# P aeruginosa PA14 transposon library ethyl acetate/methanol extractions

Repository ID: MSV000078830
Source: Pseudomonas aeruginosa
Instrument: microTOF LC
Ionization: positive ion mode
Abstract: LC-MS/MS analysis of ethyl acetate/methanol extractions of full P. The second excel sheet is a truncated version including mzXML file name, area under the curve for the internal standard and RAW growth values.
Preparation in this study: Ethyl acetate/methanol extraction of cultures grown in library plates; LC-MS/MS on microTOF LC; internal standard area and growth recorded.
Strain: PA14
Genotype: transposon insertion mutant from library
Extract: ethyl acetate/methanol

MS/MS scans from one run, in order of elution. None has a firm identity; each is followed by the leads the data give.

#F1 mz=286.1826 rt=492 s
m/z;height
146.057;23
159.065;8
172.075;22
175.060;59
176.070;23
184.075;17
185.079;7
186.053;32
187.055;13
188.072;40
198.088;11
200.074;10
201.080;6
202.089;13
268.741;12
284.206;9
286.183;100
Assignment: Best ion formula, uncertain: C18H24NO2+.

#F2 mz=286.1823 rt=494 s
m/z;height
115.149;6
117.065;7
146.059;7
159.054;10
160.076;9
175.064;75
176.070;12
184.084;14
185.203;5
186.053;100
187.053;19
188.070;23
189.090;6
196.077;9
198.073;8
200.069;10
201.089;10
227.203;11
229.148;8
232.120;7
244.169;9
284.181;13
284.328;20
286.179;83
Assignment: Ion C18H24NO2+, likely [M+H]+ of C18H23NO2; structure open. Likely class: Quinolines and derivatives. This scan alone may not settle the call. Estimated probability 0.84.
Annotated peaks: m/z 115.149 C8H19+ (C10H5NO2 lost); m/z 146.059 C9H8NO+ (C9H16O lost); m/z 160.076 C10H10NO+ (C8H14O lost); m/z 186.053 C11H8NO2+ (C7H16 lost); m/z 188.070 C11H10NO2+ (C7H14 lost); m/z 189.090 C12H13O2+ (C6H11N lost); m/z 200.069 C12H10NO2+ (C6H14 lost); m/z 201.089 C13H13O2+ (C5H11N lost); m/z 244.169 C16H22NO+ (C2H2O lost); m/z 286.179 C18H24NO2+ (precursor)
Ranked candidates for C18H23NO2 [M+H]+: 30% 1-hydroxy-2-(non-1-en-1-yl)quinolin-4-one, CCCCCCCC=Cc1cc(=O)c2ccccc2n1O; 6% CCCCCCCC=Cc1[nH]c2ccccc2c(=O)c1O (in silico); 64% not listed

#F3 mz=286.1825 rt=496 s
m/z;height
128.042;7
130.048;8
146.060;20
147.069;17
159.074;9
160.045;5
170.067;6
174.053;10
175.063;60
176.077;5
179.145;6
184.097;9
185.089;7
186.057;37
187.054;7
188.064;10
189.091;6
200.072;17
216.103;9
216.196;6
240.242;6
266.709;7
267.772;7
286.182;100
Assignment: Ion C18H24NO2+, likely [M+H]+ of C18H23NO2; structure open. Likely class: Quinolines and derivatives. This scan alone may not settle the call. Estimated probability 0.86.
Annotated peaks: m/z 146.060 C9H8NO+ (C9H16O lost); m/z 174.053 C10H8NO2+ (C8H16 lost); m/z 186.057 C11H8NO2+ (C7H16 lost); m/z 189.091 C12H13O2+ (C6H11N lost); m/z 200.072 C12H10NO2+ (C6H14 lost); m/z 216.103 C13H14NO2+ (C5H10 lost); m/z 286.182 C18H24NO2+ (precursor)
Ranked candidates for C18H23NO2 [M+H]+: 16% 1-hydroxy-2-(non-1-en-1-yl)quinolin-4-one, CCCCCCCC=Cc1cc(=O)c2ccccc2n1O; 7% CCCCCCCC=Cc1[nH]c2ccccc2c(=O)c1O (in silico); 77% not listed

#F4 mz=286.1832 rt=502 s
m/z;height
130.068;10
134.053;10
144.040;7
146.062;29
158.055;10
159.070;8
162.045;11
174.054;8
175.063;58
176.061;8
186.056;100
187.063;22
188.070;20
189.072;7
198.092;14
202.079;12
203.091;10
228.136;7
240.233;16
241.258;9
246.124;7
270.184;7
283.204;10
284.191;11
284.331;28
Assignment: Ion C18H24NO2+, likely [M+H]+ of C18H23NO2; structure open. This scan alone may not settle the call. Estimated probability 0.86.
Annotated peaks: m/z 146.062 C9H8NO+ (C9H16O lost); m/z 174.054 C10H8NO2+ (C8H16 lost); m/z 186.056 C11H8NO2+ (C7H16 lost); m/z 188.070 C11H10NO2+ (C7H14 lost); m/z 198.092 C13H12NO+ (C5H12O lost); m/z 228.136 C15H18NO+ (C3H6O lost)
Ranked candidates for C18H23NO2 [M+H]+: 30% 1-hydroxy-2-(non-1-en-1-yl)quinolin-4-one, CCCCCCCC=Cc1cc(=O)c2ccccc2n1O; 6% CCCCCCCC=Cc1[nH]c2ccccc2c(=O)c1O (in silico); 64% not listed

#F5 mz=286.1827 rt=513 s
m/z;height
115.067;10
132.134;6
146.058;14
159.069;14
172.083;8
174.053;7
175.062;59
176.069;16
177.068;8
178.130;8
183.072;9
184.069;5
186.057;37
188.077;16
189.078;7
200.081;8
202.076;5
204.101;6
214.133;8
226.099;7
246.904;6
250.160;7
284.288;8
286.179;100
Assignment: Best ion formula, uncertain: C18H24NO2+. This scan alone may not settle the call.
